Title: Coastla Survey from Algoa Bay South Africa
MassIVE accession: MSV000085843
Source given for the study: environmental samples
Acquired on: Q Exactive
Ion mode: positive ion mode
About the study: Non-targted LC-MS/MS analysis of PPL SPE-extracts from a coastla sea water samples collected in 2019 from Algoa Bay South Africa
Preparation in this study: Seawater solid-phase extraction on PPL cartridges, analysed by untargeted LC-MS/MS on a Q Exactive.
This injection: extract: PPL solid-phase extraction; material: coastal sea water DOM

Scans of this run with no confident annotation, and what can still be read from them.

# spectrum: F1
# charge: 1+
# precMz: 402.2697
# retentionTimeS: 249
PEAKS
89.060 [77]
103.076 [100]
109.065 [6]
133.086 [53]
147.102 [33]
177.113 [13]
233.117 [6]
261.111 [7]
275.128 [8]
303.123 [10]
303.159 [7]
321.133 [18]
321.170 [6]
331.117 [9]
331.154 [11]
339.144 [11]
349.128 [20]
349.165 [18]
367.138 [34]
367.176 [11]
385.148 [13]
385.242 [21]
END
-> [M+NH4]+ of C17H36O9; a weak lead is COCCOCCOCCOCCOCCOCCOCCOCCO or something close to it.
Possible structures for C17H36O9 [M+NH4]+ (probability): 0.35 COCCOCCOCCOCCOCCOCCOCCOCCO; 0.65 other
Fragment ions: 89.060: C4H9O2+; 103.076: C5H11O2+; 109.065: C7H9O+; 147.102: C7H15O3+; 177.113: C8H17O4+

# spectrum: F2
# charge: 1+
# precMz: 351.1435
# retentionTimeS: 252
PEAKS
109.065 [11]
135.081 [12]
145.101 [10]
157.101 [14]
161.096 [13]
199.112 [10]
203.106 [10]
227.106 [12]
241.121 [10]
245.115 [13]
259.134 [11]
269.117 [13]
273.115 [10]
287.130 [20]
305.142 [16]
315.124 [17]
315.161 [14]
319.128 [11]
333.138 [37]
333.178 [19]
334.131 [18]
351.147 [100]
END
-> C18H23O7+; most likely C18H22O7 as [M+H]+. No structure assigned.

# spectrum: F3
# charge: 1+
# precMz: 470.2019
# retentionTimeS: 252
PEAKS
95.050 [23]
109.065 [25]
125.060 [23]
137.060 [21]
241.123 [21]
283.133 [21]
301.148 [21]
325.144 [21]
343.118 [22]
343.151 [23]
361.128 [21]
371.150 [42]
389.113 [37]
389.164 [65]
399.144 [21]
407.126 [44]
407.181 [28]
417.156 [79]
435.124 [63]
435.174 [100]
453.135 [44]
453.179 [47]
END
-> Composition C22H32NO10+; not identified further.
Fragment ions: 95.050: C6H7O+; 109.065: C7H9O+; 125.060: C7H9O2+; 137.060: C8H9O2+; 241.123: C16H17O2+; 325.144: C20H21O4+; 343.118: C19H19O6+; 371.150: C21H23O6+ (CH9NO4 lost); 399.144: C22H23O7+ (H9NO3 lost); 407.181: C17H29NO10+•; 417.156: C22H25O8+ (2 H2O + NH3 lost)
